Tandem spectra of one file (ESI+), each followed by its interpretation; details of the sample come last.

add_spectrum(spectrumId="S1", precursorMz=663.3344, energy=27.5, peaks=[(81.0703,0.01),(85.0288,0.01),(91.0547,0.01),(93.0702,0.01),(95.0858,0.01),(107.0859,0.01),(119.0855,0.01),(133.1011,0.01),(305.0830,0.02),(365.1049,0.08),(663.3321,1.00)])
Likely formula C33H52O12 ([M+Na]+, ion C33H52NaO12+).
Assigned peaks: 81.0703 = C6H9+; 85.0288 = C4H5O2+; 91.0547 = C7H7+; 93.0702 = C7H9+; 95.0858 = C7H11+; 107.0859 = C8H11+; 119.0855 = C9H11+; 133.1011 = C10H13+; 365.1049 = C12H22NaO11+; 663.3321 = C33H52NaO12+ precursor
Structure candidates for C33H52O12 [M+Na]+, most likely first: CC(=O)C1CCC2C3CC=C4CC(OC5OC(COC6OC(CO)C(O)C(O)C6O)C(O)C(O)C5O)CCC4(C)C3CCC12C (0.42); CC(=O)C1CCC2C3CC=C4CC(OC5OC(CO)C(O)C(O)C5OC5OC(CO)C(O)C(O)C5O)CCC4(C)C3CCC12C (0.06); CC(=O)C1CCC2C3CC=C4CC(OC5OC(CO)C(OC6OC(CO)C(O)C(O)C6O)C(O)C5O)CCC4(C)C3CCC12C (in silico) (0.03); not listed (0.49)

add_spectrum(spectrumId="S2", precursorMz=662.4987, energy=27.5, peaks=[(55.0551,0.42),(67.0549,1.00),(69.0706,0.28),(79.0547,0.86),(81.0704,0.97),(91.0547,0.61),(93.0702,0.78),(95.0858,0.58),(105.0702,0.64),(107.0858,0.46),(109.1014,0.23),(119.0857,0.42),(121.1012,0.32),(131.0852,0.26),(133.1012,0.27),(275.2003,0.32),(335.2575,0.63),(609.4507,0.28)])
Ion formula probably C39H68NO7+.
Assigned peaks: 55.0551 = C4H7+; 67.0549 = C5H7+; 69.0706 = C5H9+; 79.0547 = C6H7+; 81.0704 = C6H9+; 91.0547 = C7H7+; 93.0702 = C7H9+; 95.0858 = C7H11+; 105.0702 = C8H9+; 107.0858 = C8H11+; 109.1014 = C8H13+; 119.0857 = C9H11+; 121.1012 = C9H13+; 131.0852 = C10H11+; 133.1012 = C10H13+; 275.2003 = C18H27O2+; 335.2575 = C21H35O3+; 609.4507 = C39H61O5+ loss of 2 H2O + NH3

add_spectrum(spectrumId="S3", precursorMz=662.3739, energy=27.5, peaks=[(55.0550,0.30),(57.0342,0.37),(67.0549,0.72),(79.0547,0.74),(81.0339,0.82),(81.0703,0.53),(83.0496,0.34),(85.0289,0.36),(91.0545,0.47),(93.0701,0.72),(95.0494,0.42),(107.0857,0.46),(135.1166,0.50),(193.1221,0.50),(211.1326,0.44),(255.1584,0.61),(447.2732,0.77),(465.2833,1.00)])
Likely formula C32H52O13 ([M+NH4]+, ion C32H56NO13+).
Assigned peaks: 55.0550 = C4H7+; 57.0342 = C3H5O+; 67.0549 = C5H7+; 79.0547 = C6H7+; 81.0339 = C5H5O+; 81.0703 = C6H9+; 83.0496 = C5H7O+; 85.0289 = C4H5O2+; 91.0545 = C7H7+; 93.0701 = C7H9+; 95.0494 = C6H7O+; 107.0857 = C8H11+; 135.1166 = C10H15+; 193.1221 = C12H17O2+; 211.1326 = C12H19O3+; 255.1584 = C14H23O4+

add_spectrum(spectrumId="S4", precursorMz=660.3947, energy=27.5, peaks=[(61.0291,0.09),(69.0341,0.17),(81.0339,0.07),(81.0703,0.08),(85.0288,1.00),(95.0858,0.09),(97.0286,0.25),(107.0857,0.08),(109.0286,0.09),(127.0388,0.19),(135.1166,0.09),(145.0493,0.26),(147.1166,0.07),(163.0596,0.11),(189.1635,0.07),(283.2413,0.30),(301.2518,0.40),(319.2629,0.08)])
Tentatively CC(OC1OC(CO)C(O)C(O)C1O)C1CCC2C3CC=C4CC(OC5OC(CO)C(O)C(O)C5O)CCC4(C)C3CCC12C or a related isomer (C33H54O12, [M+NH4]+). Likely class: Steroids and steroid derivatives.
Assigned peaks: 61.0291 = C2H5O2+; 69.0341 = C4H5O+; 81.0339 = C5H5O+; 81.0703 = C6H9+; 85.0288 = C4H5O2+; 95.0858 = C7H11+; 97.0286 = C5H5O2+; 107.0857 = C8H11+; 109.0286 = C6H5O2+; 127.0388 = C6H7O3+; 135.1166 = C10H15+; 145.0493 = C6H9O4+; 147.1166 = C11H15+; 163.0596 = C6H11O5+; 189.1635 = C14H21+; 283.2413 = C21H31+; 301.2518 = C21H33O+; 319.2629 = C21H35O2+

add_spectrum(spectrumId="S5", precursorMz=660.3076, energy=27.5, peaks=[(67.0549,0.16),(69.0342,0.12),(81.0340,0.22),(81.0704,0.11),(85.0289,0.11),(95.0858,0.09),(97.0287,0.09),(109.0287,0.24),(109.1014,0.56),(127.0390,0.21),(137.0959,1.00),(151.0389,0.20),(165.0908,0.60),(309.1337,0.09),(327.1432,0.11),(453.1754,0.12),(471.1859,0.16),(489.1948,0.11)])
By mass alone: 137.0959 C9H13O+, 127.0390 C6H7O3+, 109.1014 C8H13+, 109.0287 C6H5O2+, 97.0287 C5H5O2+, 95.0858 C7H11+, 85.0289 C4H5O2+, 81.0704 C6H9+, 81.0340 C5H5O+.

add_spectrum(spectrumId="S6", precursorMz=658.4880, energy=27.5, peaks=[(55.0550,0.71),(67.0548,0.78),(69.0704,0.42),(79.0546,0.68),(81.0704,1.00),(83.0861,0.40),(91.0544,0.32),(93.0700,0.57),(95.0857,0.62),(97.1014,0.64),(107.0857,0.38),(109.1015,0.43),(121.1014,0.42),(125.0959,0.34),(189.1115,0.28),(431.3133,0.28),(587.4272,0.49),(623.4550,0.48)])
Likely formula C36H64O9 ([M+NH4]+, ion C36H68NO9+).
Assigned peaks: 55.0550 = C4H7+; 67.0548 = C5H7+; 69.0704 = C5H9+; 79.0546 = C6H7+; 81.0704 = C6H9+; 83.0861 = C6H11+; 91.0544 = C7H7+; 93.0700 = C7H9+; 95.0857 = C7H11+; 97.1014 = C7H13+; 107.0857 = C8H11+; 109.1015 = C8H13+; 121.1014 = C9H13+; 125.0959 = C8H13O+; 189.1115 = C9H17O4+

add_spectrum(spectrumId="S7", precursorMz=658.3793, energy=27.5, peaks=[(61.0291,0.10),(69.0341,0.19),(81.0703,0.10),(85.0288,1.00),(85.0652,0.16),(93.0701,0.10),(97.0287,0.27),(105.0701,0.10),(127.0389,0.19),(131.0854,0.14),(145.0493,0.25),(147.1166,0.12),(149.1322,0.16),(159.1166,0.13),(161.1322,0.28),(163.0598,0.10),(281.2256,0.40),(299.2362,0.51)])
Tentatively CC(=O)C1CCC2C3CC=C4CC(OC5OC(CO)C(O)C(O)C5OC5OC(CO)C(O)C(O)C5O)CCC4(C)C3CCC12C or a related isomer (C33H52O12, [M+NH4]+). Likely class: Steroids and steroid derivatives.
Assigned peaks: 61.0291 = C2H5O2+; 69.0341 = C4H5O+; 81.0703 = C6H9+; 85.0288 = C4H5O2+; 85.0652 = C5H9O+; 93.0701 = C7H9+; 97.0287 = C5H5O2+; 105.0701 = C8H9+; 127.0389 = C6H7O3+; 131.0854 = C10H11+; 145.0493 = C6H9O4+; 147.1166 = C11H15+; 149.1322 = C11H17+; 159.1166 = C12H15+; 161.1322 = C12H17+; 163.0598 = C6H11O5+; 281.2256 = C21H29+; 299.2362 = C21H31O+
Structure candidates for C33H52O12 [M+NH4]+, most likely first: CC(=O)C1CCC2C3CC=C4CC(OC5OC(CO)C(O)C(O)C5OC5OC(CO)C(O)C(O)C5O)CCC4(C)C3CCC12C (0.10); CC(=O)C1CCC2C3CC=C4CC(OC5OC(COC6OC(CO)C(O)C(O)C6O)C(O)C(O)C5O)CCC4(C)C3CCC12C (0.07); CC(=O)C1CCC2C3CC=C4CC(OC5OC(CO)C(OC6OC(CO)C(O)C(O)C6O)C(O)C5O)CCC4(C)C3CCC12C (in silico) (0.03); not listed (0.80)

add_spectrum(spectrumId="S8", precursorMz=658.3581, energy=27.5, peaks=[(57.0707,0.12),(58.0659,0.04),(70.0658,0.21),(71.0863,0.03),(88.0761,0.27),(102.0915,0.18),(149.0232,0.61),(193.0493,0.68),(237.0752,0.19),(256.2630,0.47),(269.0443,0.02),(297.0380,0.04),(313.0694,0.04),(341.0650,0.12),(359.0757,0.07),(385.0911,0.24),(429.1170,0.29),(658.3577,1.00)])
Candidate ion formulas, none certain: C36H52NO10+, score 0.67. Under C36H52NO10+: fragment formulas: 429.1170 C22H21O9+, 385.0911 C20H17O8+, 359.0757 C18H15O8+, 341.0650 C18H13O7+, 256.2630 C16H34NO+, 237.0752 C12H13O5+, 193.0493 C10H9O4+, 149.0232 C8H5O3+, 71.0863 C5H11+, 57.0707 C4H9+.

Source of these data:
Study organism: Crataegus pinnatifida
MS platform: Q Exactive
Title: Reference metabolome of Crataegus pinnatifida, several tissues, redundant spectra removed
